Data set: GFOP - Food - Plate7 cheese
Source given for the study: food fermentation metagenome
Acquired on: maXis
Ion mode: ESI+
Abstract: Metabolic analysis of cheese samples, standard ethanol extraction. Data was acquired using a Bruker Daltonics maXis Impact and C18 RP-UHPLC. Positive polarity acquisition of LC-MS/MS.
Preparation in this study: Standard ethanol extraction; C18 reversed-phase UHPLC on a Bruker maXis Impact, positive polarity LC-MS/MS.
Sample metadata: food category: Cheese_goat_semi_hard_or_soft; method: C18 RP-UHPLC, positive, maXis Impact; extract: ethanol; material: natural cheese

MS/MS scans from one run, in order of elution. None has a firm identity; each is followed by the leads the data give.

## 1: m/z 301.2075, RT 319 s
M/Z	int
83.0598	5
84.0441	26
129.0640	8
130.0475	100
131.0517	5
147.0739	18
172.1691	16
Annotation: Low-mass fragments fit 172.1691 C10H22NO+, 84.0441 C4H6NO+, 83.0598 C4H7N2+. Commonly read as 84.0441 (glutamate or glutamine fragment), though other structures fit.

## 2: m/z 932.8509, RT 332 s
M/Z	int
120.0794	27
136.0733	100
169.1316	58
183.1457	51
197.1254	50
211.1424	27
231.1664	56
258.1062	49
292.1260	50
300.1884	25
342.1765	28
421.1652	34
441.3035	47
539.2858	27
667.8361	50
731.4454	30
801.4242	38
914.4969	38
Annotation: No annotation.

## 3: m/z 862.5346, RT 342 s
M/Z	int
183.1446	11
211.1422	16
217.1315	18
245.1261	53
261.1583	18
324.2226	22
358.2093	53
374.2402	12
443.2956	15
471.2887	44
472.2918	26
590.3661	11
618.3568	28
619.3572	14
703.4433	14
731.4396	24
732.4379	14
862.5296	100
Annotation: Not annotated.

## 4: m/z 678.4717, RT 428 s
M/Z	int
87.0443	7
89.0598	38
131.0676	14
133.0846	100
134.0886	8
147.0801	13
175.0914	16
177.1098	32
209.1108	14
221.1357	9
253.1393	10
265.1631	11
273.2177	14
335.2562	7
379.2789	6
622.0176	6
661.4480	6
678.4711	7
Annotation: Low-mass fragments fit 89.0598 C4H9O2+, 87.0443 C4H7O2+. Commonly read as 89.0598 (polyethylene glycol unit), though other structures fit.

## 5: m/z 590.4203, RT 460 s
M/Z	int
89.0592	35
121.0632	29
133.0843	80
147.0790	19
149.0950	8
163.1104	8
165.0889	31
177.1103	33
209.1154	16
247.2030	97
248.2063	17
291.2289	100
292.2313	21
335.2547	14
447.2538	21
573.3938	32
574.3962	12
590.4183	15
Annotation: Precursor loses NH3 to 573.3938. Low-mass fragments fit 89.0592 C4H9O2+. Commonly read as 89.0592 (polyethylene glycol unit), though other structures fit.

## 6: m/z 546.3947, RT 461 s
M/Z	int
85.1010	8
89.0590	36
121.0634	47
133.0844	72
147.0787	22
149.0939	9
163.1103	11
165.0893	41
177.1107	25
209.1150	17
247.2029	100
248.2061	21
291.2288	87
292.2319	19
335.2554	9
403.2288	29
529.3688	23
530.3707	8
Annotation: Precursor loses NH3 to 529.3688. Low-mass fragments fit 89.0590 C4H9O2+, 85.1010 C6H13+. Commonly read as 89.0590 (polyethylene glycol unit), though other structures fit.

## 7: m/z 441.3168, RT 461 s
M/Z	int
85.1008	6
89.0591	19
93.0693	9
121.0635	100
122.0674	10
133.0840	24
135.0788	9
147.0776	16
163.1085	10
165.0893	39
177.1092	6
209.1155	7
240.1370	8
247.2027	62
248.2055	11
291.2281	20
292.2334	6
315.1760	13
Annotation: Low-mass fragments fit 93.0693 C7H9+, 89.0591 C4H9O2+, 85.1008 C6H13+. Commonly read as 89.0591 (polyethylene glycol unit), though other structures fit.

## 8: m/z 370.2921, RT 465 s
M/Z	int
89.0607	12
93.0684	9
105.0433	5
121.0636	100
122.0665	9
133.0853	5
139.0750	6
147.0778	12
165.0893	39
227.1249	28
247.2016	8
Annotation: Not annotated.
